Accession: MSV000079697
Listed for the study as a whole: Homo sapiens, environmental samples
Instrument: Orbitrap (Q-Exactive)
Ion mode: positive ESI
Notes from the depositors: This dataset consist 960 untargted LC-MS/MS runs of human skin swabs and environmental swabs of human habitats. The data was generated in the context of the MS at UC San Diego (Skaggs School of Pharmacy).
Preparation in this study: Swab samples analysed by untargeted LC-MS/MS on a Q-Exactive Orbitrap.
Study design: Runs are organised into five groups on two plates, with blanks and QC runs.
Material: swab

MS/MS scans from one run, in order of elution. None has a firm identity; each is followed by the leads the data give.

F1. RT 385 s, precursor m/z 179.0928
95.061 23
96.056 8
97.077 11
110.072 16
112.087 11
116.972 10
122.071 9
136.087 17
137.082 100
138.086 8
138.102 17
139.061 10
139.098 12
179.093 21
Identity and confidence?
C8H11N4O+; most likely C8H10N4O as [M+H]+. No structure assigned. (p = 0.83).
Annotated peaks: 95.061: C5H7N2+ | 96.056: C4H6N3+ | 97.077: C5H9N2+ | 110.072: C5H8N3+ | 112.087: C5H10N3+ | 122.071: C6H8N3+ | 136.087: C7H10N3+ | 137.082: C6H9N4+ | 139.061: C5H7N4O+ | 179.093: C8H11N4O+ (precursor)

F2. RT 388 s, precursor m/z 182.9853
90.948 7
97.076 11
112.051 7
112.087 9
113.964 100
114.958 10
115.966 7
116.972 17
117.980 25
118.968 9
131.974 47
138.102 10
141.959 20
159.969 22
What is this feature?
Reads as inorganic or metal-containing ion. (p = 0.80)

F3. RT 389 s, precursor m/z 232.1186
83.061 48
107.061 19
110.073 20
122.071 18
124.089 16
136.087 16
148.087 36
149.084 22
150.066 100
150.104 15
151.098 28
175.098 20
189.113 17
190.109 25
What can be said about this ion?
Ion formula probably C11H14N5O+. Another ion of the same compound would help confirm this. (p = 0.89).
Annotated peaks: 83.061: C4H7N2+ | 107.061: C6H7N2+ | 122.071: C6H8N3+ | 136.087: C7H10N3+ | 148.087: C8H10N3+ | 149.084: C9H11NO+• | 150.066: C7H8N3O+ | 151.098: C7H11N4+ | 175.098: C9H11N4+ | 189.113: C10H13N4+ | 190.109: C9H12N5+
